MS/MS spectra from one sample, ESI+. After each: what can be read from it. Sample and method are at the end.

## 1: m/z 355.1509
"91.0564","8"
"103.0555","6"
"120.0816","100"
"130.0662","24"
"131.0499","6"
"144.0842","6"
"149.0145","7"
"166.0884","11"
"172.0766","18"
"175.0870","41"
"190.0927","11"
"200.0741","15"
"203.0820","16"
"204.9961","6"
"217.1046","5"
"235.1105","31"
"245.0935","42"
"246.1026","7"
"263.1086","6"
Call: Likely NC(CC(=O)O)C(=O)NC(Cc1ccccc1)C(=O)OCC(O)CO or a close isomer (C16H22N2O7, [M+H]+). tR 69 s.
Candidates for C16H22N2O7 [M+H]+, with the chance of each: 0.77 NC(CC(=O)O)C(=O)NC(Cc1ccccc1)C(=O)OCC(O)CO | 0.23 none of these
Fragment ions: m/z 245.0935 C13H13N2O3+ | m/z 235.1105 C12H15N2O3+ | m/z 203.0820 C11H11N2O2+ | m/z 175.0870 C10H11N2O+ | m/z 172.0766 C11H10NO+ | m/z 166.0884 C9H12NO2+ | m/z 131.0499 C9H7O+ | m/z 130.0662 C9H8N+ | m/z 120.0816 C8H10N+ | m/z 103.0555 C8H7+ | m/z 91.0564 C7H7+

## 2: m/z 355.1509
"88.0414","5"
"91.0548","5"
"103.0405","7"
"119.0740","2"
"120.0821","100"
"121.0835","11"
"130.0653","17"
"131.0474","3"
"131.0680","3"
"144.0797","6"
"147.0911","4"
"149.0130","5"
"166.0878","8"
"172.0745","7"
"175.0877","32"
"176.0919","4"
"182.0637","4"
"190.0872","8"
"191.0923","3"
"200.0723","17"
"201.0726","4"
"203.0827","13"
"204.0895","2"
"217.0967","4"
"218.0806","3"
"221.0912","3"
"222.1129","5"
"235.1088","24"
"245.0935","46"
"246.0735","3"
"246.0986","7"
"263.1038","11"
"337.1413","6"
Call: Likely NC(CC(=O)O)C(=O)NC(Cc1ccccc1)C(=O)OCC(O)CO or a close isomer (C16H22N2O7, [M+H]+). tR 71 s.
Candidates for C16H22N2O7 [M+H]+, with the chance of each: 0.77 NC(CC(=O)O)C(=O)NC(Cc1ccccc1)C(=O)OCC(O)CO | 0.23 none of these
Fragment ions: m/z 337.1413 C16H21N2O6+ (H2O lost) | m/z 263.1038 C13H15N2O4+ (C3H8O3 lost) | m/z 245.0935 C13H13N2O3+ | m/z 235.1088 C12H15N2O3+ | m/z 222.1129 C12H16NO3+ | m/z 203.0827 C11H11N2O2+ | m/z 190.0872 C11H12NO2+ | m/z 175.0877 C10H11N2O+ | m/z 166.0878 C9H12NO2+ | m/z 130.0653 C9H8N+ | m/z 120.0821 C8H10N+ | m/z 103.0405 C4H7O3+ | m/z 91.0548 C7H7+ | m/z 88.0414 C3H6NO2+

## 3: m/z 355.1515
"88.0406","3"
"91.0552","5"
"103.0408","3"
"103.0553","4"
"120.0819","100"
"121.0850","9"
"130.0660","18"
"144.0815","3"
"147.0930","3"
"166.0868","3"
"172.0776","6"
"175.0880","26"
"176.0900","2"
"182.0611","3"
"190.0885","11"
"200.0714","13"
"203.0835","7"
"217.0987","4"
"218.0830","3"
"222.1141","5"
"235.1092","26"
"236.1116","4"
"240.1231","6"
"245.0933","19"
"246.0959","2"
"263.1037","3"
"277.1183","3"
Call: Likely NC(CC(=O)O)C(=O)NC(Cc1ccccc1)C(=O)OCC(O)CO or a close isomer (C16H22N2O7, [M+H]+). tR 76 s.
Candidates for C16H22N2O7 [M+H]+, with the chance of each: 0.78 NC(CC(=O)O)C(=O)NC(Cc1ccccc1)C(=O)OCC(O)CO | 0.22 none of these
Fragment ions: m/z 245.0933 C13H13N2O3+ | m/z 240.1231 C12H18NO4+ | m/z 235.1092 C12H15N2O3+ | m/z 222.1141 C12H16NO3+ | m/z 217.0987 C12H13N2O2+ | m/z 203.0835 C11H11N2O2+ | m/z 190.0885 C11H12NO2+ | m/z 175.0880 C10H11N2O+ | m/z 172.0776 C11H10NO+ | m/z 130.0660 C9H8N+ | m/z 120.0819 C8H10N+ | m/z 91.0552 C7H7+

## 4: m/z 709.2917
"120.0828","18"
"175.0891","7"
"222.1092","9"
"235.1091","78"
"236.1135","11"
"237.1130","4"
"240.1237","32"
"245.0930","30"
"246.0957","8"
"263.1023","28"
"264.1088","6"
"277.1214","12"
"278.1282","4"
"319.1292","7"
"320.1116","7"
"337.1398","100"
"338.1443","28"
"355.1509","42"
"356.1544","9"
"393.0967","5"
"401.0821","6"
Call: Best ion formula, uncertain: C32H45N4O14+. Another ion of the same compound would help confirm this. tR 78 s.
Fragment ions: m/z 278.1282 C17H16N3O+ | m/z 264.1088 C10H18NO7+ | m/z 245.0930 C13H13N2O3+ | m/z 240.1237 C12H18NO4+ | m/z 235.1091 C12H15N2O3+ | m/z 222.1092 C7H16N3O5+ | m/z 175.0891 C10H11N2O+ | m/z 120.0828 C8H10N+

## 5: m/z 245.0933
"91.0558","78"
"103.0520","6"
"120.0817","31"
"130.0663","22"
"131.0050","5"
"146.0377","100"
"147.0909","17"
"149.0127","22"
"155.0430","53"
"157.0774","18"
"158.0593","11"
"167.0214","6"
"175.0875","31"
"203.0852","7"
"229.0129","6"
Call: Ion C13H13N2O3+, likely [M+H]+ of C13H12N2O3; structure open. A better scan would help confirm this. tR 112 s.
Candidates for C13H12N2O3 [M+H]+, with the chance of each: 0.44 1-acetyl-3-benzylidenepiperazine-2,5-dione, CC(=O)N1CC(=O)NC(=Cc2ccccc2)C1=O | 0.56 none of these
Fragment ions: m/z 175.0875 C10H11N2O+ (C3H2O2 lost) | m/z 158.0593 C10H8NO+ (C3H5NO2 lost) | m/z 157.0774 C10H9N2+ (C3H4O3 lost) | m/z 147.0909 C9H11N2+ (C4H2O3 lost) | m/z 130.0663 C9H8N+ | m/z 120.0817 C8H10N+ | m/z 103.0520 C3H7N2O2+ | m/z 91.0558 C7H7+

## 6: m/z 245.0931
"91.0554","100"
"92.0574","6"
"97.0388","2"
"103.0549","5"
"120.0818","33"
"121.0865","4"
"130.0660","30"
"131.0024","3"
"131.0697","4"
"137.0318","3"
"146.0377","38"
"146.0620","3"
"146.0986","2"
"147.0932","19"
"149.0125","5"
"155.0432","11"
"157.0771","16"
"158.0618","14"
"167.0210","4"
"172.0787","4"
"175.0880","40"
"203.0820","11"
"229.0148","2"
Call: Ion C13H13N2O3+, likely [M+H]+ of C13H12N2O3; structure open. A better scan would help confirm this. tR 114 s.
Candidates for C13H12N2O3 [M+H]+, with the chance of each: 0.44 1-acetyl-3-benzylidenepiperazine-2,5-dione, CC(=O)N1CC(=O)NC(=Cc2ccccc2)C1=O | 0.56 none of these
Fragment ions: m/z 203.0820 C11H11N2O2+ (C2H2O lost) | m/z 175.0880 C10H11N2O+ (C3H2O2 lost) | m/z 158.0618 C10H8NO+ (C3H5NO2 lost) | m/z 157.0771 C10H9N2+ (C3H4O3 lost) | m/z 147.0932 C9H11N2+ (C4H2O3 lost) | m/z 130.0660 C9H8N+ | m/z 120.0818 C8H10N+ | m/z 103.0549 C8H7+ | m/z 91.0554 C7H7+

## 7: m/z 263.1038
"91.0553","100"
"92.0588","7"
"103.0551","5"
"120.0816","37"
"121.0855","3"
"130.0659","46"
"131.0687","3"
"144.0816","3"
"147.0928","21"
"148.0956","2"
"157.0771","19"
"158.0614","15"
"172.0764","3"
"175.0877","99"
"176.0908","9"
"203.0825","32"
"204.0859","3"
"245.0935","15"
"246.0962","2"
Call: Likely O=C(O)CC1NC(=O)C(Cc2ccccc2)NC1=O or a close isomer (C13H14N2O4, [M+H]+). tR 115 s.
Candidates for C13H14N2O4 [M+H]+, with the chance of each: 0.71 O=C(O)CC1NC(=O)C(Cc2ccccc2)NC1=O | 0.04 6-amino-3-benzyl-1,4-oxazocane-2,5,8-trione, NC1CC(=O)OC(=O)C(Cc2ccccc2)NC1=O | 0.25 none of these
Fragment ions: m/z 245.0935 C13H13N2O3+ (H2O lost) | m/z 203.0825 C11H11N2O2+ (C2H4O2 lost) | m/z 175.0877 C10H11N2O+ (C3H4O3 lost) | m/z 158.0614 C10H8NO+ | m/z 157.0771 C10H9N2+ | m/z 147.0928 C9H11N2+ | m/z 130.0659 C9H8N+ | m/z 120.0816 C8H10N+ | m/z 103.0551 C8H7+ | m/z 91.0553 C7H7+

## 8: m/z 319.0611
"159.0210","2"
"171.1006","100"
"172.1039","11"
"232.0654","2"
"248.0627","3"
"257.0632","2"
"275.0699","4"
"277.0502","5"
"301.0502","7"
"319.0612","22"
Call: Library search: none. Ranked ion formulas (unconfirmed): C12H17ClN2O4P+ (100% of fragment height); C13H17Cl2N2O3+ (100% of fragment height). tR 117 s.

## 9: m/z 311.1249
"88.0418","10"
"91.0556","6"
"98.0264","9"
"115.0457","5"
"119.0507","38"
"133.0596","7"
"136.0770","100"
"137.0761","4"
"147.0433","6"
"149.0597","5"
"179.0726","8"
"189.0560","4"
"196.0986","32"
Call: Tentatively COC(=O)C(Cc1ccc(O)cc1)NC(=O)C(N)CC(=O)O or a related isomer (C14H18N2O6, [M+H]+). Class: Carboxylic acids and derivatives. tR 125 s.
Candidates for C14H18N2O6 [M+H]+, with the chance of each: 0.56 COC(=O)C(Cc1ccc(O)cc1)NC(=O)C(N)CC(=O)O | 0.44 none of these
Fragment ions: m/z 196.0986 C10H14NO3+ | m/z 189.0560 C11H9O3+ | m/z 179.0726 C10H11O3+ | m/z 149.0597 C9H9O2+ | m/z 147.0433 C9H7O2+ | m/z 136.0770 C8H10NO+ | m/z 133.0596 C4H9N2O3+ | m/z 119.0507 C8H7O+ | m/z 91.0556 C7H7+

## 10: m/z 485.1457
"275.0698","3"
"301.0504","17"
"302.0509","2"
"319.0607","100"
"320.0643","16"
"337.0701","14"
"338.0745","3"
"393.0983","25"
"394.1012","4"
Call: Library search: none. Ranked ion formulas (unconfirmed): C17H29N2O12S+ (100% of fragment height). tR 127 s.

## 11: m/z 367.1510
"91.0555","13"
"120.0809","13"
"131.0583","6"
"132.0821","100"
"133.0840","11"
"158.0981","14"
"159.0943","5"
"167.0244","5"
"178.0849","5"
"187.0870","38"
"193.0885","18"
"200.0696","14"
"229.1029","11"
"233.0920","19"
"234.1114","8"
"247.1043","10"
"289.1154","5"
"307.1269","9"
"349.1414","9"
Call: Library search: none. Ranked ion formulas (unconfirmed): C17H23N2O7+ (95% of fragment height). Precursor loses C6H12O6 to 187.0870. tR 146 s.

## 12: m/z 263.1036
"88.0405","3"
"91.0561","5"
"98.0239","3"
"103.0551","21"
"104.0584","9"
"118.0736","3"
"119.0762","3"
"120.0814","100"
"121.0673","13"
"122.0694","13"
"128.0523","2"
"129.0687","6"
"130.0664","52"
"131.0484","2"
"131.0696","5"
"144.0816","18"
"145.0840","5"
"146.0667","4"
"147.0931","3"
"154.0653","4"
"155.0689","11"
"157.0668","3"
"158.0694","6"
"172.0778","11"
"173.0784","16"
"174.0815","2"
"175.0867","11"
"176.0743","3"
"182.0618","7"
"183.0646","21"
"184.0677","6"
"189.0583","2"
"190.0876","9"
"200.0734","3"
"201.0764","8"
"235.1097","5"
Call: Best ion formula, uncertain: C13H15N2O4+. tR 152 s.
Candidates, with the chance of each: 0.26 O=C(O)CC1NC(=O)C(Cc2ccccc2)NC1=O as [M+H]+ | 0.07 Asp-Phe, NC(CC(=O)O)C(=O)NC(Cc1ccccc1)C(=O)O as [M+H-H2O]+ | 0.67 none of these
Fragment ions: m/z 235.1097 C12H15N2O3+ (CO lost) | m/z 190.0876 C11H12NO2+ (C2H3NO2 lost) | m/z 183.0646 C9H11O4+ (C4H4N2 lost) | m/z 182.0618 C12H8NO+ (CH7NO3 lost) | m/z 175.0867 C10H11N2O+ (C3H4O3 lost) | m/z 172.0778 C11H10NO+ (C2H5NO3 lost) | m/z 144.0816 C10H10N+ | m/z 130.0664 C9H8N+ | m/z 129.0687 C10H9+ | m/z 121.0673 C8H9O+ | m/z 120.0814 C8H10N+ | m/z 103.0551 C8H7+ | m/z 91.0561 C7H7+

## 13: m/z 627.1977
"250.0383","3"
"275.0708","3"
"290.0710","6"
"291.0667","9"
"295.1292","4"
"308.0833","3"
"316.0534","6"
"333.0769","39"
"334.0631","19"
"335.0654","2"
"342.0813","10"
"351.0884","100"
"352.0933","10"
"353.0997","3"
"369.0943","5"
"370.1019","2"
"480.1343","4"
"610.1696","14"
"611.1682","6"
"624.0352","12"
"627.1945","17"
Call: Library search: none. Ranked ion formulas (unconfirmed): C29H31N4O12+ (94% of fragment height); C20H40N2O18P+ (94% of fragment height). Precursor loses NH3 to 610.1696. tR 160 s.

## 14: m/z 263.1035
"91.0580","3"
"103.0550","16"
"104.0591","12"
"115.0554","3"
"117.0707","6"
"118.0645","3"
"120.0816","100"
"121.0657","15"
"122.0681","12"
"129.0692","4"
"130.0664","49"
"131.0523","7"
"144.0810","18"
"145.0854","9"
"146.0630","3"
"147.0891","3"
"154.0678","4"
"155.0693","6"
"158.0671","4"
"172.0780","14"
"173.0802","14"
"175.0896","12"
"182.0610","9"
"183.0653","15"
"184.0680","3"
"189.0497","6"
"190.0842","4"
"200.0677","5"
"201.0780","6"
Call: Best ion formula, uncertain: C13H15N2O4+. tR 183 s.
Candidates, with the chance of each: 0.26 O=C(O)CC1NC(=O)C(Cc2ccccc2)NC1=O as [M+H]+ | 0.07 Asp-Phe, NC(CC(=O)O)C(=O)NC(Cc1ccccc1)C(=O)O as [M+H-H2O]+ | 0.67 none of these
Fragment ions: m/z 183.0653 C9H11O4+ (C4H4N2 lost) | m/z 182.0610 C12H8NO+ (CH7NO3 lost) | m/z 172.0780 C11H10NO+ (C2H5NO3 lost) | m/z 155.0693 C8H11O3+ | m/z 144.0810 C10H10N+ | m/z 130.0664 C9H8N+ | m/z 121.0657 C8H9O+ | m/z 120.0816 C8H10N+ | m/z 117.0707 C9H9+ | m/z 103.0550 C8H7+

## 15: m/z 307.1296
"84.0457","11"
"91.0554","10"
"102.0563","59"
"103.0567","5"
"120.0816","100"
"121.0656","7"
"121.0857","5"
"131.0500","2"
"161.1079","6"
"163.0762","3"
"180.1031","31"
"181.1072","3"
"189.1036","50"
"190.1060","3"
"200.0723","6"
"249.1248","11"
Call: Ion C15H19N2O5+, likely [M+H]+ of C15H18N2O5; structure open. A better scan would help confirm this. tR 198 s.
Fragment ions: m/z 249.1248 C13H17N2O3+ (C2H2O2 lost) | m/z 200.0723 C12H10NO2+ | m/z 189.1036 C11H13N2O+ | m/z 180.1031 C10H14NO2+ | m/z 161.1079 C10H13N2+ | m/z 121.0656 C8H9O+ | m/z 120.0816 C8H10N+ | m/z 102.0563 C4H8NO2+ | m/z 91.0554 C7H7+ | m/z 84.0457 C4H6NO+

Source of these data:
Source given for the study: food metagenome
MS platform: maXis
Preparation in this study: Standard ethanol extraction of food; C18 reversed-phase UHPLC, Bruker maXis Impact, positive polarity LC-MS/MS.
Sample: method: C18 RP-UHPLC, positive polarity, maXis Impact; extract: ethanol; material: food
Data set: GFOP - Food - Plate9 complex
